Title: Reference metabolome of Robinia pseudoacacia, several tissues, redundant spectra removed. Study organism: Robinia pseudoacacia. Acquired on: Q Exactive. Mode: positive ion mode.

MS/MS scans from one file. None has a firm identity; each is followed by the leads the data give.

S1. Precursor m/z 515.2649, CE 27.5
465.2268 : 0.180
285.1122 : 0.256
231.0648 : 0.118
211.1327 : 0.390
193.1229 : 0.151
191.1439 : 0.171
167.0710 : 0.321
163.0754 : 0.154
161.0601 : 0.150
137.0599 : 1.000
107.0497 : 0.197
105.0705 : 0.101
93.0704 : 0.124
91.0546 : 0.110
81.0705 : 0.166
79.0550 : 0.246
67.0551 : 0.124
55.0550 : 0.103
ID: Tentative composition C29H39O8+.
Peaks: 465.2268: C28H33O6+ (loss of CH6O2) | 285.1122: C17H17O4+ | 231.0648: C13H11O4+ | 211.1327: C12H19O3+ | 193.1229: C12H17O2+ | 191.1439: C13H19O+ | 167.0710: C9H11O3+ | 163.0754: C10H11O2+ | 161.0601: C10H9O2+ | 137.0599: C8H9O2+ | 107.0497: C7H7O+ | 105.0705: C8H9+ | 93.0704: C7H9+ | 91.0546: C7H7+ | 81.0705: C6H9+ | 79.0550: C6H7+ | 67.0551: C5H7+ | 55.0550: C4H7+

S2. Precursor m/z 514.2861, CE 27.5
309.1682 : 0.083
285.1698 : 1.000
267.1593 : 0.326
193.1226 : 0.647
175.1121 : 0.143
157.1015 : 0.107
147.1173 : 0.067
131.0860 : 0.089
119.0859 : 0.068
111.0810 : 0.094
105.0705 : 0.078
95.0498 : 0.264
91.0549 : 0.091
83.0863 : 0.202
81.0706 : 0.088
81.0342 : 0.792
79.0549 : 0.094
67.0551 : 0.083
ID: Likely formula C22H40O12 ([M+NH4]+, ion C22H44NO12+).
Peaks: 267.1593: C15H23O4+ | 193.1226: C12H17O2+ | 175.1121: C12H15O+ | 157.1015: C12H13+ | 147.1173: C11H15+ | 131.0860: C10H11+ | 119.0859: C9H11+ | 111.0810: C7H11O+ | 105.0705: C8H9+ | 95.0498: C6H7O+ | 91.0549: C7H7+ | 83.0863: C6H11+ | 81.0706: C6H9+ | 81.0342: C5H5O+ | 79.0549: C6H7+ | 67.0551: C5H7+

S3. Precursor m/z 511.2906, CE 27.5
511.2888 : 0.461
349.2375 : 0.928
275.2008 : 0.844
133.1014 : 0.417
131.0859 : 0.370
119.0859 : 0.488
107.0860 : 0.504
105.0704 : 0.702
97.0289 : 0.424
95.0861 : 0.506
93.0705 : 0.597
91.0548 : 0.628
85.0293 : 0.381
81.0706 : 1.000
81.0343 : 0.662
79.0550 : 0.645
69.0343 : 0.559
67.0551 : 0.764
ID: Tentative composition C27H43O9+.
Peaks: 511.2888: C27H43O9+ (precursor) | 349.2375: C21H33O4+ (loss of C6H10O5) | 275.2008: C18H27O2+ | 133.1014: C10H13+ | 131.0859: C10H11+ | 119.0859: C9H11+ | 107.0860: C8H11+ | 105.0704: C8H9+ | 97.0289: C5H5O2+ | 95.0861: C7H11+ | 93.0705: C7H9+ | 91.0548: C7H7+ | 85.0293: C4H5O2+ | 81.0706: C6H9+ | 81.0343: C5H5O+ | 79.0550: C6H7+ | 69.0343: C4H5O+ | 67.0551: C5H7+

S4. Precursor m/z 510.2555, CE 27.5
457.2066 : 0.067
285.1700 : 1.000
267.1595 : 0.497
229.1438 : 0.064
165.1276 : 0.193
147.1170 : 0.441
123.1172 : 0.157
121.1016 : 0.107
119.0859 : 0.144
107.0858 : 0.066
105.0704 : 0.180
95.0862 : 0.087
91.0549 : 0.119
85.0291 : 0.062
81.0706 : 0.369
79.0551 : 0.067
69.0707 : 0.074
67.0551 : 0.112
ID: By mass alone: 165.1276 C11H17O+, 147.1170 C11H15+, 123.1172 C9H15+, 121.1016 C9H13+, 119.0859 C9H11+, 107.0858 C8H11+, 105.0704 C8H9+, 95.0862 C7H11+, 91.0549 C7H7+, 85.0291 C4H5O2+. Tentative formulas, best first: C22H40NO12+ (score 0.45, explains 81%). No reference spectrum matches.

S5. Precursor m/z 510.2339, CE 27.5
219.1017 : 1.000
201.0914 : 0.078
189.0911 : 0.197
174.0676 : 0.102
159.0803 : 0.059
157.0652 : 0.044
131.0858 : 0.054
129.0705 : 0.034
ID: Tentatively Schizandriside, COc1cc(C2c3cc(O)c(OC)cc3CC(CO)C2COC2OCC(O)C(O)C2O)ccc1O or a related isomer (C25H32O10, [M+NH4]+). Likely class: Lignan glycosides.
Peaks: 219.1017: C13H15O3+ | 201.0914: C13H13O2+ | 189.0911: C12H13O2+ | 174.0676: C11H10O2+• | 159.0803: C11H11O+ | 157.0652: C11H9O+ | 131.0858: C10H11+
Chance of each structure for C25H32O10 [M+NH4]+: Schizandriside, COc1cc(C2c3cc(O)c(OC)cc3CC(CO)C2COC2OCC(O)C(O)C2O)ccc1O (0.28) | Isolariciresinol 9'-O-arabinofuranoside, COc1cc(C2c3cc(O)c(OC)cc3CC(CO)C2COC2OC(CO)C(O)C2O)ccc1O (0.16) | not listed (0.56)

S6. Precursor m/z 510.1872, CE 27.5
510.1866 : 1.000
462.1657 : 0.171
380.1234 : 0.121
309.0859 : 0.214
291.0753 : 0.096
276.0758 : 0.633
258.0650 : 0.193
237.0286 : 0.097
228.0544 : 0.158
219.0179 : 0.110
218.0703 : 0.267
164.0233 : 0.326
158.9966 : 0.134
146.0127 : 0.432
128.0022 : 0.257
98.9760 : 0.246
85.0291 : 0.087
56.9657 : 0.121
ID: By mass alone: 85.0291 C4H5O2+. Tentative formulas, best first: C17H38NO12P2+ (score 0.13, explains 92%). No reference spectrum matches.

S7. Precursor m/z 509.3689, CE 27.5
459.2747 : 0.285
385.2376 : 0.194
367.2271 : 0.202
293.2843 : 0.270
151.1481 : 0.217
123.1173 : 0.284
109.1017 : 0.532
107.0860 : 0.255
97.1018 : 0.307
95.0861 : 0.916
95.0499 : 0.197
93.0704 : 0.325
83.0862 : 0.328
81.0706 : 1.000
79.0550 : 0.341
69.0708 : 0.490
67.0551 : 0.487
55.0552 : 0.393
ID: Tentative composition C26H53O9+.
Peaks: 151.1481: C11H19+ | 123.1173: C9H15+ | 109.1017: C8H13+ | 107.0860: C8H11+ | 97.1018: C7H13+ | 95.0861: C7H11+ | 95.0499: C6H7O+ | 93.0704: C7H9+ | 83.0862: C6H11+ | 81.0706: C6H9+ | 79.0550: C6H7+ | 69.0708: C5H9+ | 67.0551: C5H7+ | 55.0552: C4H7+

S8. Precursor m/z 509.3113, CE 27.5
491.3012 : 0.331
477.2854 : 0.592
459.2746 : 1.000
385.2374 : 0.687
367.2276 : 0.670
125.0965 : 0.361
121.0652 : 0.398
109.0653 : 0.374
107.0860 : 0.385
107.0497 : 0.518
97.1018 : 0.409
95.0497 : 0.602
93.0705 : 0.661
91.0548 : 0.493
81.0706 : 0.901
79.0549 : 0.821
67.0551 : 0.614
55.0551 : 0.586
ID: Tentative composition C28H45O8+.
Peaks: 491.3012: C28H43O7+ (loss of H2O) | 477.2854: C27H41O7+ (loss of CH4O) | 459.2746: C27H39O6+ (loss of CH6O2) | 125.0965: C8H13O+ | 121.0652: C8H9O+ | 109.0653: C7H9O+ | 107.0860: C8H11+ | 107.0497: C7H7O+ | 97.1018: C7H13+ | 95.0497: C6H7O+ | 93.0705: C7H9+ | 91.0548: C7H7+ | 81.0706: C6H9+ | 79.0549: C6H7+ | 67.0551: C5H7+ | 55.0551: C4H7+
